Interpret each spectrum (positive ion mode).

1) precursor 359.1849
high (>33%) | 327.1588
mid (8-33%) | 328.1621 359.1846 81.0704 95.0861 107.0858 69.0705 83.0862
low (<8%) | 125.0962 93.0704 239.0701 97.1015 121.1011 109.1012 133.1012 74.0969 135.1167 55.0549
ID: C21H27O5+; most likely C21H26O5 as [M+H]+. No structure assigned. It comes off at 538 s.
Peak formulas, by exact mass: 359.1846 C21H27O5+ (precursor) | 327.1588 C20H23O4+ (loss of CH4O) | 125.0962 C8H13O+ | 109.1012 C8H13+ | 107.0858 C8H11+ | 97.1015 C7H13+ | 95.0861 C7H11+ | 93.0704 C7H9+ | 83.0862 C6H11+ | 81.0704 C6H9+ | 69.0705 C5H9+ | 55.0549 C4H7+

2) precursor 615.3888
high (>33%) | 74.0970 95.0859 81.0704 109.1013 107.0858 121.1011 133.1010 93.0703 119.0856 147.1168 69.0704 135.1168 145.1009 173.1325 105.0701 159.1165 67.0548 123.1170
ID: Low-mass fragments fit 173.1325 C13H17+, 119.0856 C9H11+, 109.1013 C8H13+, 107.0858 C8H11+, 105.0701 C8H9+, 95.0859 C7H11+, 93.0703 C7H9+, 81.0704 C6H9+, 74.0970 C4H12N+, 69.0704 C5H9+. It comes off at 537 s.

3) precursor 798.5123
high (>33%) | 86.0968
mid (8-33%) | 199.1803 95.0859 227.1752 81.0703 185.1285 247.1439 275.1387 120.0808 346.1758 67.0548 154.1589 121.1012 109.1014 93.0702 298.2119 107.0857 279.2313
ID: Low-mass fragments fit 154.1589 C10H20N+, 120.0808 C8H10N+, 109.1014 C8H13+, 107.0857 C8H11+, 95.0859 C7H11+, 93.0702 C7H9+, 86.0968 C5H12N+, 81.0703 C6H9+. It comes off at 543 s.

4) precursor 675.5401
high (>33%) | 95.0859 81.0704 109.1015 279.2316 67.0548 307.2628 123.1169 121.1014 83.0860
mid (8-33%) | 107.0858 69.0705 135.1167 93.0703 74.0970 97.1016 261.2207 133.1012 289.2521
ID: Low-mass fragments fit 109.1015 C8H13+, 107.0858 C8H11+, 97.1016 C7H13+, 95.0859 C7H11+, 93.0703 C7H9+, 83.0860 C6H11+, 81.0704 C6H9+. It comes off at 536 s.

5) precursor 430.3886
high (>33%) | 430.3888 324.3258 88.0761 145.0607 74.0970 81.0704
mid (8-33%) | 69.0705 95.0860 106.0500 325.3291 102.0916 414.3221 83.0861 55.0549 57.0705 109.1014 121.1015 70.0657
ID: Tentative composition C25H52NO4+. It comes off at 540 s.
Peak formulas, by exact mass: 430.3888 C25H52NO4+ (precursor) | 324.3258 C21H42NO+ (loss of C4H10O3) | 109.1014 C8H13+ | 106.0500 C3H8NO3+ | 102.0916 C5H12NO+ | 95.0860 C7H11+ | 88.0761 C4H10NO+ | 83.0861 C6H11+ | 81.0704 C6H9+ | 74.0970 C4H12N+ | 70.0657 C4H8N+ | 69.0705 C5H9+ | 57.0705 C4H9+ | 55.0549 C4H7+

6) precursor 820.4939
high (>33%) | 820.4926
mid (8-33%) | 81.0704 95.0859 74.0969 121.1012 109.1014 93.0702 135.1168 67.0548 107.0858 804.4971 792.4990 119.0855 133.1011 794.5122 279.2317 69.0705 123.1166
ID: Neutral losses: CO to 792.4990. Low-mass fragments fit 119.0855 C9H11+, 109.1014 C8H13+, 107.0858 C8H11+, 95.0859 C7H11+, 93.0702 C7H9+, 81.0704 C6H9+, 74.0969 C4H12N+. It comes off at 536 s.

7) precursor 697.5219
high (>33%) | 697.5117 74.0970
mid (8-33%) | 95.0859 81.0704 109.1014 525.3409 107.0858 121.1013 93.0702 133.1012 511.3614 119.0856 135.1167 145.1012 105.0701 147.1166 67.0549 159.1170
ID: Low-mass fragments fit 119.0856 C9H11+, 109.1014 C8H13+, 107.0858 C8H11+, 105.0701 C8H9+, 95.0859 C7H11+, 93.0702 C7H9+, 81.0704 C6H9+. It comes off at 537 s.

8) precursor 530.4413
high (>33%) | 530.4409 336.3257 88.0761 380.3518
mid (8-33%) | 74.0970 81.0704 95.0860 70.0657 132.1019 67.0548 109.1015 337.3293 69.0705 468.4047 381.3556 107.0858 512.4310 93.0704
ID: Tentative composition C30H60NO6+. This spectrum alone may not be enough to confirm it. It comes off at 544 s.
Peak formulas, by exact mass: 530.4409 C30H60NO6+ (precursor) | 512.4310 C30H58NO5+ (loss of H2O) | 468.4047 C28H54NO4+ (loss of C2H6O2) | 380.3518 C24H46NO2+ (loss of C6H14O4) | 336.3257 C22H42NO+ (loss of C8H18O5) | 109.1015 C8H13+ | 107.0858 C8H11+ | 95.0860 C7H11+ | 93.0704 C7H9+ | 81.0704 C6H9+ | 69.0705 C5H9+ | 67.0548 C5H7+

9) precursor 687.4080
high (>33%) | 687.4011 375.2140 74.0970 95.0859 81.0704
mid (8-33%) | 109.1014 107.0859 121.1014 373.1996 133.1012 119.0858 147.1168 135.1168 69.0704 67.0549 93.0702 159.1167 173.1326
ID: Low-mass fragments fit 173.1326 C13H17+, 119.0858 C9H11+, 109.1014 C8H13+, 107.0859 C8H11+, 95.0859 C7H11+, 93.0702 C7H9+, 81.0704 C6H9+. It comes off at 535 s.

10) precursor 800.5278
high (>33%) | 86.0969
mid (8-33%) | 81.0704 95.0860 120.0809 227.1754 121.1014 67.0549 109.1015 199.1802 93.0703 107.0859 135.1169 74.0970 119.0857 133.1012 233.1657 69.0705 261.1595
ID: Tentative composition C42H70N7O8+. It comes off at 540 s.
Peak formulas, by exact mass: 261.1595 C15H21N2O2+ | 233.1657 C14H21N2O+ | 227.1754 C12H23N2O2+ | 199.1802 C11H23N2O+ | 120.0809 C8H10N+ | 119.0857 C9H11+ | 109.1015 C8H13+ | 107.0859 C8H11+ | 95.0860 C7H11+ | 93.0703 C7H9+ | 86.0969 C5H12N+ | 81.0704 C6H9+ | 74.0970 C4H12N+ | 69.0705 C5H9+ | 67.0549 C5H7+

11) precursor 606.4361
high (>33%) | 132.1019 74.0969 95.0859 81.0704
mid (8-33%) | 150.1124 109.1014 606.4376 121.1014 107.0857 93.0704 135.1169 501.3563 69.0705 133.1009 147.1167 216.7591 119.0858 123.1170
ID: Tentative composition C35H60NO7+. It comes off at 536 s.
Peak formulas, by exact mass: 606.4376 C35H60NO7+ (precursor) | 150.1124 C6H16NO3+ | 132.1019 C6H14NO2+ | 119.0858 C9H11+ | 109.1014 C8H13+ | 107.0857 C8H11+ | 95.0859 C7H11+ | 93.0704 C7H9+ | 81.0704 C6H9+ | 74.0969 C4H12N+ | 69.0705 C5H9+

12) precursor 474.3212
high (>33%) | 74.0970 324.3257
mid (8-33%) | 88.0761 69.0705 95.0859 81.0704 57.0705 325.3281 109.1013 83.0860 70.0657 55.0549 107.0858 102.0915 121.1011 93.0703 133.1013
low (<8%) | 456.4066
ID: Tentative composition C28H44NO5+. It comes off at 543 s.
Peak formulas, by exact mass: 109.1013 C8H13+ | 107.0858 C8H11+ | 102.0915 C5H12NO+ | 95.0859 C7H11+ | 93.0703 C7H9+ | 88.0761 C4H10NO+ | 83.0860 C6H11+ | 81.0704 C6H9+ | 74.0970 C4H12N+ | 70.0657 C4H8N+ | 69.0705 C5H9+ | 57.0705 C4H9+ | 55.0549 C4H7+

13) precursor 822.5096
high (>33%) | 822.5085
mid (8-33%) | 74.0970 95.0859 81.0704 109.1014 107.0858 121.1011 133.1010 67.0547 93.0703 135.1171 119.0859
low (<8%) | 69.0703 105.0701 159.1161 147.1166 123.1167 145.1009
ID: Tentative composition C42H69N7NaO8+. Another ion of the same compound would help confirm this. It comes off at 541 s.
Peak formulas, by exact mass: 822.5085 C42H69N7NaO8+ (precursor) | 119.0859 C9H11+ | 109.1014 C8H13+ | 107.0858 C8H11+ | 105.0701 C8H9+ | 95.0859 C7H11+ | 93.0703 C7H9+ | 81.0704 C6H9+ | 74.0970 C4H12N+ | 69.0703 C5H9+ | 67.0547 C5H7+

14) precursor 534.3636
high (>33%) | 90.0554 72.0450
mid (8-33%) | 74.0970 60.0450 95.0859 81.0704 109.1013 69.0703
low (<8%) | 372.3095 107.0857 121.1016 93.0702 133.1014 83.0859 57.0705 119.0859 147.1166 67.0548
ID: Low-mass fragments fit 119.0859 C9H11+, 109.1013 C8H13+, 107.0857 C8H11+, 95.0859 C7H11+, 93.0702 C7H9+, 90.0554 C3H8NO2+, 83.0859 C6H11+, 81.0704 C6H9+, 69.0703 C5H9+, 67.0548 C5H7+. It comes off at 540 s.

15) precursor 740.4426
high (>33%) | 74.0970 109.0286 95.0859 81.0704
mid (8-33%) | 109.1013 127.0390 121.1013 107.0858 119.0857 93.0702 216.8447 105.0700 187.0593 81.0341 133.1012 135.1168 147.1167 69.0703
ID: The ion is C35H66NO15+. A better scan would help confirm this. It comes off at 536 s.
Peak formulas, by exact mass: 187.0593 C8H11O5+ | 127.0390 C6H7O3+ | 119.0857 C9H11+ | 109.1013 C8H13+ | 109.0286 C6H5O2+ | 107.0858 C8H11+ | 105.0700 C8H9+ | 95.0859 C7H11+ | 93.0702 C7H9+ | 81.0704 C6H9+ | 81.0341 C5H5O+ | 69.0703 C5H9+

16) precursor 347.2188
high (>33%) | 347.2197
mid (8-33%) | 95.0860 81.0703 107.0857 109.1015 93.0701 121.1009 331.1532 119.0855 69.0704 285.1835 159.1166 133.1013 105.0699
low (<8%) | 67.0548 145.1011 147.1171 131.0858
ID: Tentative composition C19H32NaO4+. Another ion of the same compound would help confirm this. It comes off at 536 s.
Peak formulas, by exact mass: 347.2197 C19H32NaO4+ (precursor) | 285.1835 C17H26NaO2+ (loss of C2H6O2) | 119.0855 C9H11+ | 109.1015 C8H13+ | 107.0857 C8H11+ | 105.0699 C8H9+ | 95.0860 C7H11+ | 93.0701 C7H9+ | 81.0703 C6H9+ | 69.0704 C5H9+ | 67.0548 C5H7+

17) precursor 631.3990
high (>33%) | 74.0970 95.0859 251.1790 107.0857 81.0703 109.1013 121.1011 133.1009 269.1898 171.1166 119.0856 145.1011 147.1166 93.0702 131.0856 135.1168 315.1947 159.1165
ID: Low-mass fragments fit 171.1166 C13H15+, 119.0856 C9H11+, 109.1013 C8H13+, 107.0857 C8H11+, 95.0859 C7H11+, 93.0702 C7H9+, 81.0703 C6H9+, 74.0970 C4H12N+. It comes off at 536 s.

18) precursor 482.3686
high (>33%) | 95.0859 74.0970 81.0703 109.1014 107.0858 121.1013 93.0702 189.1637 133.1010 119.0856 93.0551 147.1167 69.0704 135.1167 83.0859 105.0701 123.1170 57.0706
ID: Tentative composition C24H52NO8+. This spectrum alone may not be enough to confirm it. It comes off at 539 s.
Peak formulas, by exact mass: 189.1637 C14H21+ | 119.0856 C9H11+ | 109.1014 C8H13+ | 107.0858 C8H11+ | 105.0701 C8H9+ | 95.0859 C7H11+ | 93.0702 C7H9+ | 93.0551 C3H9O3+ | 83.0859 C6H11+ | 81.0703 C6H9+ | 69.0704 C5H9+ | 57.0706 C4H9+

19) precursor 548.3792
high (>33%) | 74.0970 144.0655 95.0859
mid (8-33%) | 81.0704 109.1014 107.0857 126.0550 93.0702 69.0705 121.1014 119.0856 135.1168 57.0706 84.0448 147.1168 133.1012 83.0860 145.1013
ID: Tentative composition C28H54NO9+. Another ion of the same compound would help confirm this. It comes off at 541 s.
Peak formulas, by exact mass: 144.0655 C6H10NO3+ | 126.0550 C6H8NO2+ | 119.0856 C9H11+ | 109.1014 C8H13+ | 107.0857 C8H11+ | 95.0859 C7H11+ | 93.0702 C7H9+ | 84.0448 C4H6NO+ | 83.0860 C6H11+ | 81.0704 C6H9+ | 74.0970 C4H12N+ | 69.0705 C5H9+ | 57.0706 C4H9+

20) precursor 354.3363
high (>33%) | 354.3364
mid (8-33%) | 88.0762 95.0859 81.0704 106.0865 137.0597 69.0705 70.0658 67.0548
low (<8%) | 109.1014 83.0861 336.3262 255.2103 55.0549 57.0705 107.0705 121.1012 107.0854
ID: Tentative composition C22H44NO2+. It comes off at 539 s.
Peak formulas, by exact mass: 354.3364 C22H44NO2+ (precursor) | 336.3262 C22H42NO+ (loss of H2O) | 109.1014 C8H13+ | 107.0854 C8H11+ | 106.0865 C4H12NO2+ | 95.0859 C7H11+ | 88.0762 C4H10NO+ | 83.0861 C6H11+ | 81.0704 C6H9+ | 70.0658 C4H8N+ | 69.0705 C5H9+ | 67.0548 C5H7+ | 57.0705 C4H9+ | 55.0549 C4H7+

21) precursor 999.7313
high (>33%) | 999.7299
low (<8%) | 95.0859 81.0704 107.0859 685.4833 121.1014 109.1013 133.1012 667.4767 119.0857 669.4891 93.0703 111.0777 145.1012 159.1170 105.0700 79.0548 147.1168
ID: Low-mass fragments fit 119.0857 C9H11+, 109.1013 C8H13+, 107.0859 C8H11+, 105.0700 C8H9+, 95.0859 C7H11+, 93.0703 C7H9+, 81.0704 C6H9+. It comes off at 541 s.

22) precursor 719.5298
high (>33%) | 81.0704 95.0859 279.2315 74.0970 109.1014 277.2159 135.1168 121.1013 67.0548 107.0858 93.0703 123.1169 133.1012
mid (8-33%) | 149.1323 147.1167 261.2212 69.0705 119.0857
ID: Low-mass fragments fit 149.1323 C11H17+, 119.0857 C9H11+, 109.1014 C8H13+, 107.0858 C8H11+, 95.0859 C7H11+, 93.0703 C7H9+, 81.0704 C6H9+. It comes off at 536 s.

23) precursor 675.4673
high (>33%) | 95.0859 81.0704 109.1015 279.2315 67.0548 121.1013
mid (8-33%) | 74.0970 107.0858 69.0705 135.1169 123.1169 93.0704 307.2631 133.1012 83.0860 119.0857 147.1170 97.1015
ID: Low-mass fragments fit 119.0857 C9H11+, 109.1015 C8H13+, 107.0858 C8H11+, 97.1015 C7H13+, 95.0859 C7H11+, 93.0704 C7H9+, 83.0860 C6H11+, 81.0704 C6H9+. It comes off at 537 s.

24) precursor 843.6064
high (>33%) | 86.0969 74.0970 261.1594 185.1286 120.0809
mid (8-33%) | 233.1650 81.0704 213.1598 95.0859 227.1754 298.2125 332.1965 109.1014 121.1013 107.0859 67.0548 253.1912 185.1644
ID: Low-mass fragments fit 120.0809 C8H10N+, 109.1014 C8H13+, 107.0859 C8H11+, 95.0859 C7H11+, 86.0969 C5H12N+. It comes off at 539 s.

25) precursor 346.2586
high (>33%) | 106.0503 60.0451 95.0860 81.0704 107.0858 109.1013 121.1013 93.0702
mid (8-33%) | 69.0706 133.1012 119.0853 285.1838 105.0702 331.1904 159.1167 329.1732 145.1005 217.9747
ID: Tentative composition C18H36NO5+. It comes off at 534 s.
Peak formulas, by exact mass: 119.0853 C9H11+ | 109.1013 C8H13+ | 107.0858 C8H11+ | 106.0503 C3H8NO3+ | 105.0702 C8H9+ | 95.0860 C7H11+ | 93.0702 C7H9+ | 81.0704 C6H9+ | 69.0706 C5H9+ | 60.0451 C2H6NO+

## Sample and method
Source given for the study: environmental samples
Mass spectrometer: Q Exactive HF
Preparation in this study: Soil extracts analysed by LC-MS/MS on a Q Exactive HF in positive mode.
Material: forest soil
Setting: forest
Method: positive mode LC-MS/MS, Q Exactive HF
Data set: Tuebingen Forest Soil Meta-Metabolome
Keywords: Soil, Meta-Metabolome
